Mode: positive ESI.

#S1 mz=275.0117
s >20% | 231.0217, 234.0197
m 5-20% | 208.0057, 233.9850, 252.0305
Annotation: Probably not a sample metabolite as such: iron adduct ion, FeC11H11N2O3+. This scan alone may not settle the call. Confidence 0.73. Energy setting: 10.

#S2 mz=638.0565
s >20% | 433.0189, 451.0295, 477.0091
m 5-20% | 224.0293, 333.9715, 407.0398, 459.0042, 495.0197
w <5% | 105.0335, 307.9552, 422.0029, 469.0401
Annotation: Reads as inorganic or metal-containing ion. This scan alone may not settle the call. Confidence 0.78. Energy setting: 30.

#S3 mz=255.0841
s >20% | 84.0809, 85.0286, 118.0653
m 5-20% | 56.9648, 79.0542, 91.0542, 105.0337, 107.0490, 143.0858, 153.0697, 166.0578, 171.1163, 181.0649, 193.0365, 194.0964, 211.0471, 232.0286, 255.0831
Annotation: Small ions: 143.0858 C11H11+, 118.0653 C8H8N+, 91.0542 C7H7+, 85.0286 C4H5O2+, 84.0809 C5H10N+, 79.0542 C6H7+. Possible markers: 84.0809 (lysine or pipecolate immonium). Energy setting: 40.

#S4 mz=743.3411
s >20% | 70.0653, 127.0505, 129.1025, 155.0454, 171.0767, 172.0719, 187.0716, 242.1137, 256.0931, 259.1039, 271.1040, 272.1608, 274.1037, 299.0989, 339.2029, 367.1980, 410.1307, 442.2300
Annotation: Small ions: 172.0719 C6H10N3O3+, 171.0767 C7H11N2O3+, 155.0454 C6H7N2O3+, 129.1025 C6H13N2O+, 127.0505 C5H7N2O2+, 70.0653 C4H8N+. Possible markers: 70.0653 (proline immonium). Ranked ion formulas (unconfirmed): C39H47N6O9+, score 0.12. Energy setting: 30.

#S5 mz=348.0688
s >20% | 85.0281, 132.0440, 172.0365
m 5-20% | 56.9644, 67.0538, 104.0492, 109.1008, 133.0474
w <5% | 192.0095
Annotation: Neutral losses: C6H8O6 to 172.0365. Small ions: 104.0492 C7H6N+, 85.0281 C4H5O2+. Energy setting: 50.

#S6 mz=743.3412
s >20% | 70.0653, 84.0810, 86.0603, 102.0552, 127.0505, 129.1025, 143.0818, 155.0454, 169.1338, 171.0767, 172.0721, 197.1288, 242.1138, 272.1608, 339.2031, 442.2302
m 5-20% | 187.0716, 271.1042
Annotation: Small ions: 172.0721 C6H10N3O3+, 171.0767 C7H11N2O3+, 169.1338 C9H17N2O+, 155.0454 C6H7N2O3+, 143.0818 C6H11N2O2+, 129.1025 C6H13N2O+, 127.0505 C5H7N2O2+, 102.0552 C4H8NO2+, 86.0603 C4H8NO+, 84.0810 C5H10N+, 70.0653 C4H8N+. Possible markers: 84.0810 (lysine or pipecolate immonium), 70.0653 (proline immonium). Ranked ion formulas (unconfirmed): C39H47N6O9+, score 0.14. Energy setting: 40.

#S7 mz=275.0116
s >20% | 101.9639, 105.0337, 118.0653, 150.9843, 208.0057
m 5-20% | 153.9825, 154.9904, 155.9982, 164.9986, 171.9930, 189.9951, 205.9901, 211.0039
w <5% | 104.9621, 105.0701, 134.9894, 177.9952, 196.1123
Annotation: Probably not a sample metabolite as such: iron adduct ion, FeC11H11N2O3+. Confidence 0.81. Energy setting: 40.

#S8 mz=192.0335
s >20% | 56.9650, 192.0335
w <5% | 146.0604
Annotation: Probably not a sample metabolite as such: calcium adduct ion, CaC5H13N2OCl+. Confidence 0.53. Energy setting: 40.

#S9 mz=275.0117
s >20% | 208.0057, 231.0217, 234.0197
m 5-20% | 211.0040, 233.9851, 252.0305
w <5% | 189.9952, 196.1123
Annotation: Probably not a sample metabolite as such: iron adduct ion, FeC11H11N2O3+. This scan alone may not settle the call. Confidence 0.73. Energy setting: 15.

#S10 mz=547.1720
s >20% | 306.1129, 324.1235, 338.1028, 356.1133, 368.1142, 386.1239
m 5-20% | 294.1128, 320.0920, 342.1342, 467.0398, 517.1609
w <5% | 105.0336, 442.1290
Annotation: Neutral losses: CH2O to 517.1609. Ranked ion formulas (unconfirmed): C29H27N2O9+, score 0.45. Energy setting: 25.

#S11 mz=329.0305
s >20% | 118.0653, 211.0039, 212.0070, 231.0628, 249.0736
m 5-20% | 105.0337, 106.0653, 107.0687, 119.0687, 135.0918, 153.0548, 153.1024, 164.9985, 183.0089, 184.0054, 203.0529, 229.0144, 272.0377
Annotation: Ion formula probably C11H14NaO8S+. This scan alone may not settle the call. Confidence 0.71. Energy setting: 30.
Peak formulas, by exact mass: 249.0736 C11H14NaO5+; 231.0628 C11H12NaO4+; 229.0144 C7H10NaO5S+; 211.0039 C7H8NaO4S+; 183.0089 C6H8NaO3S+; 164.9985 C6H6NaO2S+; 153.0548 C8H9O3+; 105.0337 C7H5O+

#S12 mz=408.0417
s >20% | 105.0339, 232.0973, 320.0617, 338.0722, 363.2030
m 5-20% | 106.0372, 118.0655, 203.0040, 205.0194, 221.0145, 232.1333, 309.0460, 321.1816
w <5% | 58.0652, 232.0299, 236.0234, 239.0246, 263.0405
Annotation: Small ions: 118.0655 C8H8N+. Ranked ion formulas (unconfirmed): C14H18NO9S2+, score 0.14; C17H15ClN3O5S+, score 0.10. Energy setting: 30.

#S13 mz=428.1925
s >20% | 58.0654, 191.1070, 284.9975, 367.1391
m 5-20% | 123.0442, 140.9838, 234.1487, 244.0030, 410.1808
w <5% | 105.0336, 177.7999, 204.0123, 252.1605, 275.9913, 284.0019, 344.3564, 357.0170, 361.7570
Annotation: Ion C20H30NO9+, likely [M+H]+ of C20H29NO9; structure open. Confidence 0.71. Energy setting: 30.
Peak formulas, by exact mass: 410.1808 C20H28NO8+; 367.1391 C18H23O8+; 252.1605 C14H22NO3+; 234.1487 C14H20NO2+; 191.1070 C12H15O2+; 123.0442 C7H7O2+; 105.0336 C7H5O+; 58.0654 C3H8N+

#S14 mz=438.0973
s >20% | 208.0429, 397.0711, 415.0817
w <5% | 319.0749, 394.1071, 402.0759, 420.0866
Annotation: Ranked ion formulas (unconfirmed): C18H20N3O8S+, score 0.90. If right, neutral C18H19N3O8S, [M+H]+. Assuming C18H20N3O8S+: peaks explained: 402.0759 C18H16N3O6S+, 397.0711 C16H17N2O8S+, 394.1071 C17H20N3O6S+, 319.0749 C15H15N2O4S+, 208.0429 C10H10NO2S+. Energy setting: 15.

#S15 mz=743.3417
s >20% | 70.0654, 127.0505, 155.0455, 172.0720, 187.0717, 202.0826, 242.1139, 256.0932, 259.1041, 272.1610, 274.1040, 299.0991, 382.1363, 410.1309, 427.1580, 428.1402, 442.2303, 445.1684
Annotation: Small ions: 172.0720 C6H10N3O3+, 155.0455 C6H7N2O3+, 127.0505 C5H7N2O2+, 70.0654 C4H8N+. Possible markers: 70.0654 (proline immonium). Energy setting: 25.

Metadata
Species named by the depositors: Homo sapiens
Title: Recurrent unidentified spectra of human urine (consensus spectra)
